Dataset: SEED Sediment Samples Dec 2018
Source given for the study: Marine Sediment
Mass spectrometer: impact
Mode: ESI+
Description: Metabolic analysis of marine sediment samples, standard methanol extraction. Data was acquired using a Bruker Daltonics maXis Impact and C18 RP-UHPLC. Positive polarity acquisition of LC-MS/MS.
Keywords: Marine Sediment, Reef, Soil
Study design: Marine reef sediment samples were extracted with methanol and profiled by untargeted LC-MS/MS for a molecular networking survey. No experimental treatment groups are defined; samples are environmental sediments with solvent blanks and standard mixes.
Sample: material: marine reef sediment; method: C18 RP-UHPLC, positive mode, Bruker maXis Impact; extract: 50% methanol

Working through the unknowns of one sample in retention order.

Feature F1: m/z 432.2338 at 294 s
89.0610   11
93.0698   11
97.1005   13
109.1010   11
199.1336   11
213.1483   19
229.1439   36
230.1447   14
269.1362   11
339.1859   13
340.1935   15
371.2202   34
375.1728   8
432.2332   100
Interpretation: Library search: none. Formula: undetermined. Small ions: 109.1010 C8H13+, 97.1005 C7H13+, 93.0698 C7H9+.

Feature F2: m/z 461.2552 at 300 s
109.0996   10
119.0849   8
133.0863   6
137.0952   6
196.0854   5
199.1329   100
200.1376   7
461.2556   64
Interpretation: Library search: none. Formula: undetermined. Small ions: 133.0863 C6H13O3+, 119.0849 C9H11+.

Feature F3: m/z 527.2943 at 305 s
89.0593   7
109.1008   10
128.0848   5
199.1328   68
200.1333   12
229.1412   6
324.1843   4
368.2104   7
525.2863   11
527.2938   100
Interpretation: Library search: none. Formula: undetermined. Small ions: 109.1008 C8H13+, 89.0593 C4H9O2+.

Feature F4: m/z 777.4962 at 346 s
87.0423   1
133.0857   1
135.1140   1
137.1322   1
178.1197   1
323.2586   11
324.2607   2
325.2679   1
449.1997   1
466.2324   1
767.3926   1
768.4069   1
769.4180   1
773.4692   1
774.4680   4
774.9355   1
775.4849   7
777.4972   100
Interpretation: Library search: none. Formula: undetermined. Small ions: 137.1322 C10H17+, 133.0857 C6H13O3+.

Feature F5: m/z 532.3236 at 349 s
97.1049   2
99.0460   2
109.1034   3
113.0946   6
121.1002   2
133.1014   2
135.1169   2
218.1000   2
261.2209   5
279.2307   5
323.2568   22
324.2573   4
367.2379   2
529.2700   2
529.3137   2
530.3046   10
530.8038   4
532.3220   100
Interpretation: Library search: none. Formula: undetermined. Small ions: 135.1169 C10H15+, 133.1014 C10H13+.

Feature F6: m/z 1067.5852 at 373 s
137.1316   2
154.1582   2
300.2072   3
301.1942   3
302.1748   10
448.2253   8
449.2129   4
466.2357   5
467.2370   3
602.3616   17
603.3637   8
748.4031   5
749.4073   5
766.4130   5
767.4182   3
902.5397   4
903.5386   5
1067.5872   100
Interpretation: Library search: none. Formula: undetermined. Small ions: 154.1582 C10H20N+, 137.1316 C10H17+.

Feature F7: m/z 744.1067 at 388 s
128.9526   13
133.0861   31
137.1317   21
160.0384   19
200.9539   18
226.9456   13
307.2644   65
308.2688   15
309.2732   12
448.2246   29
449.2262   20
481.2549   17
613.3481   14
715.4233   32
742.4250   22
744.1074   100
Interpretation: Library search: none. Formula: undetermined. Small ions: 137.1317 C10H17+, 133.0861 C6H13O3+. Possible markers: 133.0861 (polyethylene glycol unit).
